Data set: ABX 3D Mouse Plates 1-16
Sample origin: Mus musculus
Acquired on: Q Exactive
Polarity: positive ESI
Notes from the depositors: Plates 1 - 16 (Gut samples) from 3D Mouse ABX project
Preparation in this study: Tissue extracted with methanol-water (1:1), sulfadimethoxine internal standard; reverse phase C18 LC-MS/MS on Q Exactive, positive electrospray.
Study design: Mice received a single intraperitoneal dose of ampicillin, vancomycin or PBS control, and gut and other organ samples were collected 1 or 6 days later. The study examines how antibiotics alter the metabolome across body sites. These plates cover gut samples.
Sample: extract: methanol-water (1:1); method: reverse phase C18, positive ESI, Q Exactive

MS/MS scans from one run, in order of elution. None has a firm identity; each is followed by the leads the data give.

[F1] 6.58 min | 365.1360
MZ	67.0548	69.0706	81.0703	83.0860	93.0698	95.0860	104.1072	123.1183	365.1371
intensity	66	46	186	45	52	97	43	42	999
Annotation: Best ion formula, uncertain: C20H22NaO5+. This scan alone may not settle the call. Estimated probability 0.72.
Annotated peaks: 67.0548 C5H7+ | 69.0706 C5H9+ | 81.0703 C6H9+ | 83.0860 C6H11+ | 93.0698 C7H9+ | 95.0860 C7H11+ | 365.1371 precursor

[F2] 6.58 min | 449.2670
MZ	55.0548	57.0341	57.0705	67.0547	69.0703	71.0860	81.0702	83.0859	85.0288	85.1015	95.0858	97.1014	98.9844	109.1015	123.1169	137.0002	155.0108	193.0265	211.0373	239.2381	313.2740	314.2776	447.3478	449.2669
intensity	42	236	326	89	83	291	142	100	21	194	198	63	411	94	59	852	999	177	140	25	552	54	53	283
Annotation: Likely formula C22H41O7P ([M+H]+, ion C22H42O7P+). Another ion of the same compound would help confirm this. Estimated probability 0.73.
Annotated peaks: 55.0548 C4H7+ | 57.0341 C3H5O+ | 57.0705 C4H9+ | 67.0547 C5H7+ | 69.0703 C5H9+ | 71.0860 C5H11+ | 81.0702 C6H9+ | 83.0859 C6H11+ | 85.1015 C6H13+ | 95.0858 C7H11+ | 97.1014 C7H13+ | 98.9844 H4O4P+ | 109.1015 C8H13+ | 123.1169 C9H15+ | 137.0002 C3H6O4P+ | 155.0108 C3H8O5P+ | 193.0265 C6H10O5P+ | 211.0373 C6H12O6P+ | 313.2740 C19H37O3+ | 449.2669 precursor

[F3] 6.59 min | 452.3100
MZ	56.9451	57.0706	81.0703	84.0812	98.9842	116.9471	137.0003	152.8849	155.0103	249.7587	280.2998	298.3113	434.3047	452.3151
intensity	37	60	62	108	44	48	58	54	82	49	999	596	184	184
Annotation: Small ions: 84.0812 C5H10N+, 81.0703 C6H9+, 57.0706 C4H9+.
